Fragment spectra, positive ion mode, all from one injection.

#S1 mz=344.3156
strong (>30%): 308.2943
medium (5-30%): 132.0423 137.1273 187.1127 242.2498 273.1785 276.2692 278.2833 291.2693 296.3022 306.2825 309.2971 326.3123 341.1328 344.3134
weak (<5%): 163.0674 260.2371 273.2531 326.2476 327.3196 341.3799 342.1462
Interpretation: C20H42NO3+; most likely C20H41NO3 as [M+H]+. No structure assigned. This scan alone may not settle the call. Retention time: 5.4 min.
Fragment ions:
242.2498 = C15H32NO+
260.2371 = C18H30N+ (C2H12O3 lost)
276.2692 = C19H34N+ (CH8O3 lost)
278.2833 = C19H36N+ (CH6O3 lost)
291.2693 = C20H35O+ (2 H2O + NH3 lost)
308.2943 = C20H38NO+ (2 H2O lost)
344.3134 = C20H42NO3+ precursor

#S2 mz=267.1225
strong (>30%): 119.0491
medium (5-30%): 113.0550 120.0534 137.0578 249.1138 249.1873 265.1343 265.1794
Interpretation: Composition C14H19O5+; not identified further. This scan alone may not settle the call. Retention time: 5.3 min.
Fragment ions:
119.0491 = C8H7O+
249.1138 = C14H17O4+ (H2O lost)

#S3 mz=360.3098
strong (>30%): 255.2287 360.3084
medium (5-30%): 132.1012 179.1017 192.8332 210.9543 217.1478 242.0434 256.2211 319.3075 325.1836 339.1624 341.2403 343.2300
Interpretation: Composition C20H42NO4+; not identified further. This scan alone may not settle the call. Some main peaks are unassigned, so the spectrum may be mixed. Retention time: 5.5 min.

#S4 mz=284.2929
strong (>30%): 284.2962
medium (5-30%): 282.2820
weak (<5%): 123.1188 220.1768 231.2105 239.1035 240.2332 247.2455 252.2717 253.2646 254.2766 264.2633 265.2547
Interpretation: Tentative composition C18H38NO+. Retention time: 5.5 min.

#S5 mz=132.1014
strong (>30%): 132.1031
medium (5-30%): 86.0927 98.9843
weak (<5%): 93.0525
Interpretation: Composition C6H14NO2+; not identified further. Retention time: 5.2 min.

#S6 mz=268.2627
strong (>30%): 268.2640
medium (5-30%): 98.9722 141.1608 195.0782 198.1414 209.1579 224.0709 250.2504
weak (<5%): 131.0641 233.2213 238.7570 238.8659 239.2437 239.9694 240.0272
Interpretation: Tentative composition C17H34NO+. Retention time: 5.3 min.

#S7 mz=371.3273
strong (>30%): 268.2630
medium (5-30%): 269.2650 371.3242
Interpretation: Tentative composition C21H43N2O3+. Retention time: 5.3 min.
Fragment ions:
268.2630 = C17H34NO+
371.3242 = C21H43N2O3+ precursor

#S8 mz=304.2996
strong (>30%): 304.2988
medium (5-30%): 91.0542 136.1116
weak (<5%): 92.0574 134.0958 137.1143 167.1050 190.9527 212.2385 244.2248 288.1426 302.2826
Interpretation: C21H38N+; most likely C21H38N as [M]+. No structure assigned. Likely class: Benzene and substituted derivatives. Retention time: 5.4 min.
Ranked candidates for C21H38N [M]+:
0.30 Benzododecinium, CCCCCCCCCCCC[N+](C)(C)Cc1ccccc1
0.05 benzyl-dodecan-2-yl-dimethylazanium, CCCCCCCCCCC(C)[N+](C)(C)Cc1ccccc1
0.65 not listed
Fragment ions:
91.0542 = C7H7+
134.0958 = C9H12N+
136.1116 = C9H14N+
212.2385 = C14H30N+ (C7H8 lost)
304.2988 = C21H38N+ precursor

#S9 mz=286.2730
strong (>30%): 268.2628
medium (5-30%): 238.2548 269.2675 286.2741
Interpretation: Tentatively 1-aminoheptadec-3-ene-1,2-diol, CCCCCCCCCCCCCC=CC(O)C(N)O or a related isomer (C17H35NO2, [M+H]+). Retention time: 5.2 min.
Fragment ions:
238.2548 = C16H32N+ (CH4O2 lost)
268.2628 = C17H34NO+ (H2O lost)
286.2741 = C17H36NO2+ precursor

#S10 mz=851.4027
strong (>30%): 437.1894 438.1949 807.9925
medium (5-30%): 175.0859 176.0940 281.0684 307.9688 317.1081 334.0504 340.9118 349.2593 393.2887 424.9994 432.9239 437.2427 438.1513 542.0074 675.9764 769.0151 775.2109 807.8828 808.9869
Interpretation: Tentative composition C48H60NaO12+. This scan alone may not settle the call. Some main peaks are unassigned, so the spectrum may be mixed. Retention time: 5.3 min.

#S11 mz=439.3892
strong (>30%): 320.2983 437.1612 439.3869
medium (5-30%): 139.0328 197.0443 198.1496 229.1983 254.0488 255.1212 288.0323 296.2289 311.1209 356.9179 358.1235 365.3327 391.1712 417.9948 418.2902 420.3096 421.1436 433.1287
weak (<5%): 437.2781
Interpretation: Tentative composition C26H51N2O3+. This scan alone may not settle the call. Retention time: 5.4 min.

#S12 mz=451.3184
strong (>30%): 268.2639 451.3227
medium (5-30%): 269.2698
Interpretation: C22H47N2O5S+; most likely C22H46N2O5S as [M+H]+. No structure assigned. Retention time: 5.2 min.
Ranked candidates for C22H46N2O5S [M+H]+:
0.49 CCCCCCCCCCCCCC(=O)NCCC[N+](C)(C)CC(O)CS(=O)(=O)[O-]
0.51 not listed
Fragment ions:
268.2639 = C17H34NO+
451.3227 = C22H47N2O5S+ precursor

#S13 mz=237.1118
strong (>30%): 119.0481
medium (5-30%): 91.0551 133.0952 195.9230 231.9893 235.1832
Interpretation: C13H17O4+; most likely C13H16O4 as [M+H]+. No structure assigned. Retention time: 5.5 min.
Fragment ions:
91.0551 = C7H7+
119.0481 = C8H7O+

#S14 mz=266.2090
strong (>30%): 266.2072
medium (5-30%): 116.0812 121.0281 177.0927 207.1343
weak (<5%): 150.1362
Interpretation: Composition C14H29NNaO2+; not identified further. This ion alone may not settle the call. Retention time: 5.4 min.

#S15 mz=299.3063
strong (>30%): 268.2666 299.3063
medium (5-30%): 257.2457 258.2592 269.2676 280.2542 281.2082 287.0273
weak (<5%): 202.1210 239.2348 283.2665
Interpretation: Composition C18H39N2O+; not identified further. This scan alone may not settle the call. Retention time: 5.3 min.

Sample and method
Organism: Homo sapiens
MS platform: maXis
Preparation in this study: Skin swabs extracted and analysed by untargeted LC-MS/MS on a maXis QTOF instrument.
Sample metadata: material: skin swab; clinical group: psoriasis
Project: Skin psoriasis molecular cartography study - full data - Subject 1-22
